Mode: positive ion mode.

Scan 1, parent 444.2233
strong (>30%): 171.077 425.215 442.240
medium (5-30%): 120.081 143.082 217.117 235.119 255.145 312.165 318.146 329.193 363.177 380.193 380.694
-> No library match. No formula scored well. Small ions: 171.077 C7H11N2O3+, 143.082 C6H11N2O2+, 120.081 C8H10N+. RT 3.7 min.

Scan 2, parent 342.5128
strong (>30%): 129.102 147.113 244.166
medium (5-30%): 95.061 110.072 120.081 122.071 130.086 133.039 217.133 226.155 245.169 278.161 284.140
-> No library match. No formula scored well. Small ions: 130.086 C6H12NO2+, 129.102 C6H13N2O+, 122.071 C6H8N3+, 120.081 C8H10N+, 95.061 C5H7N2+. RT 3.7 min.

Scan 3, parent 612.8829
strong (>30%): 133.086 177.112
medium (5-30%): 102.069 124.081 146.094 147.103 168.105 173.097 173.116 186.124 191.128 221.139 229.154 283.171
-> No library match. No formula scored well. Small ions: 133.086 C6H13O3+. RT 6.7 min.

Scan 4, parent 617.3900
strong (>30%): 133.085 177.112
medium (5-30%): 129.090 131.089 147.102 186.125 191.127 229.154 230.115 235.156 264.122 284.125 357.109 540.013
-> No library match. No formula scored well. Small ions: 147.102 C7H15O3+. RT 6.7 min.

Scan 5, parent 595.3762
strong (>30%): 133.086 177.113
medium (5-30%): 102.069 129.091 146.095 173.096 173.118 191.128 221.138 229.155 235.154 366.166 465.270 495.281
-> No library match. No formula scored well. Small ions: 173.118 C9H17O3+, 133.086 C6H13O3+, 129.091 C7H13O2+. RT 6.7 min.

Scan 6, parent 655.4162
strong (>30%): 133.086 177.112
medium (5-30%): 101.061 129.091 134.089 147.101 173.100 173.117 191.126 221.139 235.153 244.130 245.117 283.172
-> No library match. No formula scored well. Small ions: 173.117 C9H17O3+, 133.086 C6H13O3+, 129.091 C7H13O2+. RT 6.7 min.

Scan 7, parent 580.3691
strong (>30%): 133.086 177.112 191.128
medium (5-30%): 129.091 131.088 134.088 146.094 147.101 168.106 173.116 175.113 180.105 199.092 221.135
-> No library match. No formula scored well. Small ions: 133.086 C6H13O3+, 129.091 C7H13O2+. RT 7.0 min.

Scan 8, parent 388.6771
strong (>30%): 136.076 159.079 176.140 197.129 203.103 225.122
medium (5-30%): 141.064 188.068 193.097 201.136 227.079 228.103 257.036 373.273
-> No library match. No formula scored well. Small ions: 136.076 C8H10NO+. RT 7.9 min.

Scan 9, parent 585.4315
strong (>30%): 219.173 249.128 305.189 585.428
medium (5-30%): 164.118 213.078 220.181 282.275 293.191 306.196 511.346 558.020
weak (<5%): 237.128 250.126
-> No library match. No formula scored well. Small ions: 164.118 C9H14N3+. RT 10.7 min.

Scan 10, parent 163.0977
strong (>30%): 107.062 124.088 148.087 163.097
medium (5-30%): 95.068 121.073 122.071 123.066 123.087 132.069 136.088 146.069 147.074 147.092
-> Tentative composition C8H11N4+. This spectrum alone may not be enough to confirm it. RT 13.1 min.

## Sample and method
Sample origin: Cutibacterium acnes
Instrument: maXis
Treatment: monoculture
Material: culture XAD16 extract
Extract: methanol-water (4:1)
Setting: anaerobic
Method: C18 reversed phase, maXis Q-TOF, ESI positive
Strain: KPA171202
Medium: BHI with XAD16
Study: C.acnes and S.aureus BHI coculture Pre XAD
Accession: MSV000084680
